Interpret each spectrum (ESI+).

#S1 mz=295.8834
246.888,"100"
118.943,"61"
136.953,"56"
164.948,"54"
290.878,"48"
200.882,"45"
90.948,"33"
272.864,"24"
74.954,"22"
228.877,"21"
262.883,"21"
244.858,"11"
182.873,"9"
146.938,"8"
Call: Reads as inorganic or metal-containing ion. (p = 0.80). Elutes at 923 s.

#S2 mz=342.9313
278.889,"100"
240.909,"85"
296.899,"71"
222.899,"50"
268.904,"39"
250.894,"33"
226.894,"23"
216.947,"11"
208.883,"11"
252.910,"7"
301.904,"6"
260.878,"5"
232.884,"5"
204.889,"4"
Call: Reads as inorganic or metal-containing ion. (p = 0.80). Elutes at 919 s.

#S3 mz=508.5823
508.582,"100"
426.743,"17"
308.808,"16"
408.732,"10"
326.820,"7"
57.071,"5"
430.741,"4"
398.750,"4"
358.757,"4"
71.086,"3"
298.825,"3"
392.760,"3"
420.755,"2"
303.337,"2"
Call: No confident match or formula. Elutes at 920 s.

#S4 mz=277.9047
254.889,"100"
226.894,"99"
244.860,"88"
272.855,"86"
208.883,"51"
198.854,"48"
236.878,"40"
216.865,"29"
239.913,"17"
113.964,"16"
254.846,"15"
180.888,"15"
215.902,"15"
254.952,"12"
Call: Reads as inorganic or metal-containing ion. (p = 0.80). Elutes at 922 s.

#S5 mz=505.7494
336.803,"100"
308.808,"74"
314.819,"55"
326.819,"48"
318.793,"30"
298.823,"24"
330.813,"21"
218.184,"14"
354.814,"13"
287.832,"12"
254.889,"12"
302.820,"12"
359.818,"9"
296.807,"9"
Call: Reads as inorganic or metal-containing ion. (p = 0.80). Elutes at 919 s.

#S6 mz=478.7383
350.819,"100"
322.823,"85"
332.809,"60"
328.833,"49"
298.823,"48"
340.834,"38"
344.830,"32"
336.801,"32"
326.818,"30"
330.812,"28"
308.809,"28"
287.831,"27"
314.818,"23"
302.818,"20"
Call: Reads as inorganic or metal-containing ion. (p = 0.80). Elutes at 920 s.

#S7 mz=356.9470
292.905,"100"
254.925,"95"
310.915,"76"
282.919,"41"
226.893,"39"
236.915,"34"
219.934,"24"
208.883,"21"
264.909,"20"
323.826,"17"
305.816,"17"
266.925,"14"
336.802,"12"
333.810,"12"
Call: Reads as inorganic or metal-containing ion. (p = 0.80). Elutes at 923 s.

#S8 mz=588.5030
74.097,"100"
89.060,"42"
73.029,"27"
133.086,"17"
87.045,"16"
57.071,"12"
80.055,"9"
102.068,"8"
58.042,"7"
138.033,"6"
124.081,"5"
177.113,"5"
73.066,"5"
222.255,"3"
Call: Not annotated. Elutes at 918 s.

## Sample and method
Mass spectrometer: Q Exactive HF
Run type: blank
Project: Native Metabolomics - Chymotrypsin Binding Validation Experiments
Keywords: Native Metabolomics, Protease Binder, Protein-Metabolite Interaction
